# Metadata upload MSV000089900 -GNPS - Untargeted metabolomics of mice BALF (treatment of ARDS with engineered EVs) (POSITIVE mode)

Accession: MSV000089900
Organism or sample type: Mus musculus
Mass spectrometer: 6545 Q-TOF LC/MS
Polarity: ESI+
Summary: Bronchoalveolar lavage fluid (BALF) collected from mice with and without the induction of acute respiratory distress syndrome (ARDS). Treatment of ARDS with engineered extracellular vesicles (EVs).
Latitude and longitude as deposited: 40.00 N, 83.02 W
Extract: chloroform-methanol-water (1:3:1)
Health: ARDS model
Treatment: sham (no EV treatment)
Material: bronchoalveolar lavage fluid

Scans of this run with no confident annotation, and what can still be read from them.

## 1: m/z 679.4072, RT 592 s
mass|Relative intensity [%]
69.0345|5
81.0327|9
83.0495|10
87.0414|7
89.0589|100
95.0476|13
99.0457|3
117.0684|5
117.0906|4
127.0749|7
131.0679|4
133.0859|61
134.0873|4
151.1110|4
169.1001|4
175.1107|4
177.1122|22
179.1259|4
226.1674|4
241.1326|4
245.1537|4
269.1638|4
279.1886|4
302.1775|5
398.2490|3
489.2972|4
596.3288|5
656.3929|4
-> Main product ions: 177.1122 C8H17O4+, 133.0859 C6H13O3+, 89.0589 C4H9O2+. Tentatively HO-PEG15-OH, OCCOCCOCCOCCOCCOCCOCCOCCOCCOCCOCCOCCOCCOCCOCCO (C30H62O16, [M+H]+).
Chance of each structure for C30H62O16 [M+H]+: 0.52 HO-PEG15-OH, OCCOCCOCCOCCOCCOCCOCCOCCOCCOCCOCCOCCOCCOCCOCCO; 0.48 other

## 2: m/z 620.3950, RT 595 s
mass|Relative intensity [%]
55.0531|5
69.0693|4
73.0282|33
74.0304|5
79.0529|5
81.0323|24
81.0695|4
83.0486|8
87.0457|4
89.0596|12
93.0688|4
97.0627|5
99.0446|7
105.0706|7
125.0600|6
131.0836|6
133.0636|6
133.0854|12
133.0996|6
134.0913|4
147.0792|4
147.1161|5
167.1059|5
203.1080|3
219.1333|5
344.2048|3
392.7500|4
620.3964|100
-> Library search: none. Formula: undetermined.

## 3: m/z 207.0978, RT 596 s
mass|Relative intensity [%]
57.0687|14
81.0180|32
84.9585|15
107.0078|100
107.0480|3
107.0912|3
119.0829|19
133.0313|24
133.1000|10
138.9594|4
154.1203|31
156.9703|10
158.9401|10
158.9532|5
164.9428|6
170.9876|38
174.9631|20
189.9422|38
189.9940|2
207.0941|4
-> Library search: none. Formula: undetermined.

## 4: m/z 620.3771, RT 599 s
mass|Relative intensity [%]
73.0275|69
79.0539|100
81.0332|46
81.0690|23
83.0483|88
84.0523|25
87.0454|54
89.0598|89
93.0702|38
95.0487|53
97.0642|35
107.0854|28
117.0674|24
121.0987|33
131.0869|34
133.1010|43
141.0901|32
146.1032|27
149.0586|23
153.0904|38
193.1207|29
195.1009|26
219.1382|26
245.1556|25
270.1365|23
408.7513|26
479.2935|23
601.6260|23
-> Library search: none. Candidate ion formulas, none certain: C34H54NO9+, score 0.30.

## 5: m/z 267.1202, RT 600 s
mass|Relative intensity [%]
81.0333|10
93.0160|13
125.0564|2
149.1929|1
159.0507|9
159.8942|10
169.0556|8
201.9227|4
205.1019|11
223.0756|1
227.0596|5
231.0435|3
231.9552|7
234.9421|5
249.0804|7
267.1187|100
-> Best ion formula, uncertain: C12H20NaO5+. This ion alone may not settle the call.

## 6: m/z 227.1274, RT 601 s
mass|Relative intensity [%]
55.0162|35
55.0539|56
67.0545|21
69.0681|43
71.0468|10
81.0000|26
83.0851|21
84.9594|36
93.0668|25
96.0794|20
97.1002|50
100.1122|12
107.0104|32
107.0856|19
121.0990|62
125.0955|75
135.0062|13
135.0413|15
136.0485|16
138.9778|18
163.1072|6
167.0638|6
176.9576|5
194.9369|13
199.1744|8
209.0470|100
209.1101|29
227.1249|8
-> Best ion formula, uncertain: C12H19O4+. Much of the strong signal is not assigned to this ion.

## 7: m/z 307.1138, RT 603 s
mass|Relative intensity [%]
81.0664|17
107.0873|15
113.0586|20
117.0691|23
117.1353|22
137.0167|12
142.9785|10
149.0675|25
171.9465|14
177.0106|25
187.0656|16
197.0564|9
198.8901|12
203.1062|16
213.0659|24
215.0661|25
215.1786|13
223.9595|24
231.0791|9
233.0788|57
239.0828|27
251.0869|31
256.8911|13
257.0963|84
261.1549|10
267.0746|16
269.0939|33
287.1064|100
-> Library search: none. Formula: undetermined. Losses from the precursor: HF to 287.1064.

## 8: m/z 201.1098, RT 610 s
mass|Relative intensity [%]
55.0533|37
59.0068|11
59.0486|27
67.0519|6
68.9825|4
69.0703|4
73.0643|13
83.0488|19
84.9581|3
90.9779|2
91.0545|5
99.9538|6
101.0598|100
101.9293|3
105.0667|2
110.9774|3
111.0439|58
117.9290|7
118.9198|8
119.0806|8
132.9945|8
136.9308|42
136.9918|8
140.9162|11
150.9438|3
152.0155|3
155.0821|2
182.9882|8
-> Possibly a dimer of the ion at 101.0598. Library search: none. Formula: undetermined. Losses from the precursor: C6H10O4 to 55.0533.

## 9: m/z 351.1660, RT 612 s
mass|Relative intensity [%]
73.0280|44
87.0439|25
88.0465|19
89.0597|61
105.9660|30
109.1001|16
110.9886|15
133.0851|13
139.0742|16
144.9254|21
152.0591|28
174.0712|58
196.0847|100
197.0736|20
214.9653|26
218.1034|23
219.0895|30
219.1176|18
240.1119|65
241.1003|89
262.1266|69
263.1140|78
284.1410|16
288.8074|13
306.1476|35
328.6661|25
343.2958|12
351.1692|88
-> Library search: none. Formula: undetermined.

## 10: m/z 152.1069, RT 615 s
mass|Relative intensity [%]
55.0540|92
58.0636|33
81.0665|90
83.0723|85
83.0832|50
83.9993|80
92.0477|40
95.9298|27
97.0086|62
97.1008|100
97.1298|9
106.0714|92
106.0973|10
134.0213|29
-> Main product ions: 97.1008 C7H13+, 55.0540 C4H7+. C9H14NO+; most likely C9H13NO as [M+H]+. No structure assigned.

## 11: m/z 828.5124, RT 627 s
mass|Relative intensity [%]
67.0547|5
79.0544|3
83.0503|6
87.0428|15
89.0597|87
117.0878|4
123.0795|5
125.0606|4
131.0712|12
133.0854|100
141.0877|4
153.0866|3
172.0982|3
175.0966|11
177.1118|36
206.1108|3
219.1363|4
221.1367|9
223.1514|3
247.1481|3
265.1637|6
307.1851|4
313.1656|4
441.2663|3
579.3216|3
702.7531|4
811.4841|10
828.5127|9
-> Fragment formulas: 177.1118 C8H17O4+, 133.0854 C6H13O3+, 89.0597 C4H9O2+, 87.0428 C4H7O2+. Tentatively OCCOCCOCCOCCOCCOCCOCCOCCOCCOCCOCCOCCOCCOCCOCCOCCOCCOCCO (C36H74O19, [M+NH4]+). Likely class: Organooxygen compounds.
Chance of each structure for C36H74O19 [M+NH4]+: 0.66 OCCOCCOCCOCCOCCOCCOCCOCCOCCOCCOCCOCCOCCOCCOCCOCCOCCOCCO; 0.34 other

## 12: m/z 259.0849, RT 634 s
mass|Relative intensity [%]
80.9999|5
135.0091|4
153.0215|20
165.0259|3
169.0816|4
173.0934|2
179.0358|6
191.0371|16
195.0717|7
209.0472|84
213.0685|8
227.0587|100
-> Likely metal adduct ion.

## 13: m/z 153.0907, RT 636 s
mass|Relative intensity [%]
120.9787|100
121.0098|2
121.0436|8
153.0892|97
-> Best ion formula, uncertain: C9H13O2+.

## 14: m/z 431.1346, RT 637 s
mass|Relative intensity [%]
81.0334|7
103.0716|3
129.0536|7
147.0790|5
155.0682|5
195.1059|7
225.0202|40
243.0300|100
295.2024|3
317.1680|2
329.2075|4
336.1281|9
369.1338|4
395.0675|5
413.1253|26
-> Reads as iron adduct ion (FeC18H31O8+).

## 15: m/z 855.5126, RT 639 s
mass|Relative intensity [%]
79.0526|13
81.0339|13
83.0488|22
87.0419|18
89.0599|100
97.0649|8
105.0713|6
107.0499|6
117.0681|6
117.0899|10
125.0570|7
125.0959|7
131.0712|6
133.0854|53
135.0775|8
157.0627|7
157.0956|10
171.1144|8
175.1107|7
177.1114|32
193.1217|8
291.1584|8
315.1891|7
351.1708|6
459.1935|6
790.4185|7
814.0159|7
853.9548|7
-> Best ion formula, uncertain: C38H79O20+.
Chance of each structure for C38H78O20 [M+H]+: 0.39 OCCOCCOCCOCCOCCOCCOCCOCCOCCOCCOCCOCCOCCOCCOCCOCCOCCOCCOCCO; 0.61 other

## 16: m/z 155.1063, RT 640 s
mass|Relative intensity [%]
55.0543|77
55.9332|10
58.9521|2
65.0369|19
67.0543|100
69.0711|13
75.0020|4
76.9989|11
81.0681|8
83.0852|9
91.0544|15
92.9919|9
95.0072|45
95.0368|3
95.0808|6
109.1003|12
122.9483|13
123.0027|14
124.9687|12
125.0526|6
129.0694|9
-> C9H15O2+; most likely C9H14O2 as [M+H]+. No structure assigned. A better scan would help confirm this.

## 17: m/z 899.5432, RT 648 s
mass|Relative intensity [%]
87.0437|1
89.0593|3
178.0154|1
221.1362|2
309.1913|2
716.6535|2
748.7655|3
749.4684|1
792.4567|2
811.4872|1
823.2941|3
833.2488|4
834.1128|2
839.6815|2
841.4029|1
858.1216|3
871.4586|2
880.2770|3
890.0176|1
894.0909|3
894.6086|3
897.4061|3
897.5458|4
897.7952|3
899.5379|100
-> Best ion formula, uncertain: C40H83O21+. This ion alone may not settle the call.

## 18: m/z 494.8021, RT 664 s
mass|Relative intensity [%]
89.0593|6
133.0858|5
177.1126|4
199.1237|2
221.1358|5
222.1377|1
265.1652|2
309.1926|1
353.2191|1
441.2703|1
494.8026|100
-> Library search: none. Formula: undetermined.

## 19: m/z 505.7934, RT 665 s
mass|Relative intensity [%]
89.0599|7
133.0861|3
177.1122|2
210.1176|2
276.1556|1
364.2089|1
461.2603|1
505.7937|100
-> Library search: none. Formula: undetermined.
